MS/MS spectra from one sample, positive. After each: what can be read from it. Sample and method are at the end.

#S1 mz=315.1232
# above 33% of base peak
105.0339 [C7H5O+ benzoyl] / 149.0602 [C9H9O2+ (piece *CCOC(=O)c1ccccc1)]
# 8-33%
150.0610 / 153.0189 [C7H5O4+]
# below 8%
111.0068 / 165.0172 / 217.0492 / 245.0472 / 273.0399 / 302.0445
ID: [M+H]+ of C18H18O5, probably Diethylene glycol dibenzoate, O=C(OCCOCCOC(=O)c1ccccc1)c1ccccc1. tR 4.2 min.
Structure candidates for C18H18O5 [M+H]+, most likely first: Diethylene glycol dibenzoate, O=C(OCCOCCOC(=O)c1ccccc1)c1ccccc1, p=0.82; something else, p=0.18

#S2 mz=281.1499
# above 33% of base peak
147.0923 [C9H11N2+] / 161.1089 [C10H13N2+] / 207.1139 [C11H15N2O2+ loss of C3H6O2] / 235.1076
# 8-33%
162.1153 / 175.0878 [C10H11N2O+] / 189.1023 [C11H13N2O+ loss of C3H8O3] / 217.0982 [C12H13N2O2+ loss of C2H8O2] / 236.1118 / 263.1398 [C14H19N2O3+ loss of H2O]
ID: Ion C14H21N2O4+, likely [M+H]+ of C14H20N2O4; structure open. tR 4.7 min.

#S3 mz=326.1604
# above 33% of base peak
120.0810 [C8H10N+] / 131.0579 / 216.1047 / 234.1135 [C13H16NO3+ loss of C3H8O3] / 290.1388 [C16H20NO4+ loss of 2 H2O]
# 8-33%
130.0670 / 132.0805 [C9H10N+] / 144.0811 [C10H10N+] / 156.0818 [C11H10N+] / 198.0921 [C13H12NO+]
ID: Best ion formula, uncertain: C16H24NO6+. This spectrum alone may not be enough to confirm it. tR 3.5 min.

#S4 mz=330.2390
# above 33% of base peak
86.0978 [C5H12N+] / 149.0603 [C9H9O2+] / 185.1638
# 8-33%
72.0799 / 105.0352 / 118.0878 / 159.1131 [C7H15N2O2+]
# below 8%
87.1017 / 183.0897 / 235.0833
ID: Tentatively Ile-Val-Val, CCC(C)C(N)C(=O)NC(C(=O)NC(C(=O)O)C(C)C)C(C)C or a related isomer (C16H31N3O4, [M+H]+). Class: Polypeptides. A better scan would help confirm this. tR 3.6 min.
Structure candidates for C16H31N3O4 [M+H]+, most likely first: Leu-Val-Val, CC(C)CC(N)C(=O)NC(C(=O)NC(C(=O)O)C(C)C)C(C)C, p=0.16; Ile-Val-Val, CCC(C)C(N)C(=O)NC(C(=O)NC(C(=O)O)C(C)C)C(C)C, p=0.09; something else, p=0.75

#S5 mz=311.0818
# above 33% of base peak
108.0455 [C6H6NO+] / 156.0120 [C6H6NO2S+ (piece *S(=O)(=O)c1ccc(N)cc1)] / 156.0774 [C6H10N3O2+ (piece *Nc1cc(OC)nc(OC)n1)]
# 8-33%
92.0507 [C6H6N+ (piece *c1ccc(N)cc1)] / 154.0614 [C6H8N3O2+ (piece *Nc1cc(OC)nc(OC)n1)] / 155.0694 / 173.0589 / 245.1037 [C12H13N4O2+ loss of H2O2S] / 311.0818 [C12H15N4O4S+ (precursor)]
# below 8%
218.0238 [C6H8N3O4S+ (piece *S(=O)(=O)Nc1cc(OC)nc(OC)n1)]
ID: [M+H]+ of C12H14N4O4S, probably Sulfadimethoxine, COc1cc(NS(=O)(=O)c2ccc(N)cc2)nc(OC)n1. Class: Benzene and substituted derivatives. tR 4.4 min.
Structure candidates for C12H14N4O4S [M+H]+, most likely first: Sulfadimethoxine, COc1cc(NS(=O)(=O)c2ccc(N)cc2)nc(OC)n1, p=0.79; sulphamoprine, COc1cc(OC)nc(NS(=O)(=O)c2ccc(N)cc2)n1, p=0.09; Sulfadoxine, COc1ncnc(NS(=O)(=O)c2ccc(N)cc2)c1OC, p=0.05; something else, p=0.07

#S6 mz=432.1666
# above 33% of base peak
165.0554 [C9H9O3+] / 317.1032 [C17H17O6+]
# 8-33%
123.0443 [C7H7O2+] / 147.0445 [C9H7O2+] / 166.0583 / 207.0660 [C11H11O4+] / 318.1063
# below 8%
153.0558 [C8H9O3+] / 177.0556 / 195.0657 [C10H11O4+]
ID: Best ion formula, uncertain: C22H26NO8+. tR 3.3 min.

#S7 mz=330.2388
# above 33% of base peak
149.0605 [C9H9O2+] / 151.0764 [C9H11O2+] / 207.0676
# 8-33%
72.0800 / 86.0978 [C5H12N+] / 105.0345 [C7H5O+] / 123.0443 [C7H7O2+] / 133.0637 [C7H7N3+•] / 150.0626 / 185.1646
ID: Ion C16H32N3O4+, likely [M+H]+ of C16H31N3O4; structure open. A better scan would help confirm this. tR 3.4 min.
Structure candidates for C16H31N3O4 [M+H]+, most likely first: Val-Val-Ile, CCC(C)C(NC(=O)C(NC(=O)C(N)C(C)C)C(C)C)C(=O)O, p=0.06; Val-Val-Leu, CC(C)CC(NC(=O)C(NC(=O)C(N)C(C)C)C(C)C)C(=O)O, p=0.04; something else, p=0.90

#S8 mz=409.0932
# above 33% of base peak
393.0609 [C21H13O8+ loss of CH4] / 409.0925 [C22H17O8+ (precursor)]
# 8-33%
181.0506 [C9H9O4+] / 348.0619 / 364.0553 / 365.0639 / 394.0684 [C21H14O8+•] / 395.0696
# below 8%
351.0501 [C19H11O7+ loss of C3H6O] / 379.0457 [C20H11O8+ loss of C2H6]
ID: Ion C22H17O8+, likely [M+H]+ of C22H16O8; structure open. tR 4.6 min.
Structure candidates for C22H16O8 [M+H]+, most likely first: COc1cc2oc3c(c2cc1OC)C(=O)c1oc2cc(OC)c(OC)cc2c1C3=O, p=0.15; something else, p=0.85

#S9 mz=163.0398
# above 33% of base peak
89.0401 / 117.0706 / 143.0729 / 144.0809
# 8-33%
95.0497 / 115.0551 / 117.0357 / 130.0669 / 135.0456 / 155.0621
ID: Mass differences fit CO to 135.0456, C2H2O3 to 89.0401. By mass alone: 115.0551 C9H7+. tR 3.9 min.

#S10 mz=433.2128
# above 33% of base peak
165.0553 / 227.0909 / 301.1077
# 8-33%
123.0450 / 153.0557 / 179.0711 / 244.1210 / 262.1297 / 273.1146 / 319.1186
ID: By mass alone: 153.0557 C8H9O3+, 123.0450 C7H7O2+. tR 3.8 min.

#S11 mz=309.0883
# above 33% of base peak
263.0826 [C16H11N2O2+ loss of CH2O2]
# 8-33%
206.0837 [C14H10N2+•] / 235.0867 [C15H11N2O+ loss of C2H2O3] / 264.0852 / 281.0931 [C16H13N2O3+ loss of CO]
# below 8%
180.0830 / 205.0761 [C14H9N2+] / 207.0900 / 217.0773 / 309.0852 [C17H13N2O4+ (precursor)]
ID: [M+H]+ of C17H12N2O4, probably Flazin, O=C(O)c1cc2c([nH]c3ccccc32)c(-c2ccc(CO)o2)n1. Class: Harmala alkaloids. tR 4.6 min.
Structure candidates for C17H12N2O4 [M+H]+, most likely first: Flazin, O=C(O)c1cc2c([nH]c3ccccc32)c(-c2ccc(CO)o2)n1, p=0.81; something else, p=0.19

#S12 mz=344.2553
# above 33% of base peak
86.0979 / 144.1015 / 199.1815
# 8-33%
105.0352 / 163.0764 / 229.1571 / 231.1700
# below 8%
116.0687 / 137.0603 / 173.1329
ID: Ion formula C17H34N3O4+; adduct and structure open. A better scan would help confirm this. tR 3.5 min.

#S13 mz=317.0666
# above 33% of base peak
149.0609 [C9H9O2+] / 302.0416 / 317.0665 [C16H13O7+ (precursor)]
# 8-33%
105.0350 / 153.0189 [C7H5O4+] / 229.0496 [C13H9O4+ loss of C3H4O3] / 274.0476 [C14H10O6+•] / 285.0389
# below 8%
273.0380 / 303.0474
ID: Ion formula C16H13O7+; adduct and structure open. Class: Flavonoids. A better scan would help confirm this. tR 5.1 min.

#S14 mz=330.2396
# above 33% of base peak
105.0340 [C7H5O+] / 149.0602 [C9H9O2+]
# 8-33%
86.0976 [C5H12N+] / 137.0574 / 143.1188 [C7H15N2O+]
# below 8%
150.0664 / 151.0769 [C9H11O2+] / 156.1351 / 160.1334 [C8H18NO2+] / 253.1169
ID: Best ion formula, uncertain: C16H32N3O4+. Another ion of the same compound would help confirm this. tR 4.4 min.

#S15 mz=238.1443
# above 33% of base peak
178.1236 [C11H16NO+ loss of C2H4O2]
# 8-33%
136.1133 [C9H14N+] / 148.0761 [C9H10NO+ loss of C4H10O2] / 179.1272 / 238.1447 [C13H20NO3+ (precursor)]
# below 8%
108.0817 / 109.0663 / 119.0841 / 137.0983 / 150.1286 [C10H16N+ loss of C3H4O3]
ID: Ion C13H20NO3+, likely [M+H]+ of C13H19NO3; structure open. tR 5.5 min.

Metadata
Source given for the study: food fermentation metagenome
MS platform: maXis
Preparation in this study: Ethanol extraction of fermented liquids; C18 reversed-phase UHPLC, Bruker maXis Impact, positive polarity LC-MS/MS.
Sample: method: C18 RP-UHPLC, positive mode, maXis Impact; extract: ethanol
Dataset: GFOP - Food - Plate3 fermentedLQ
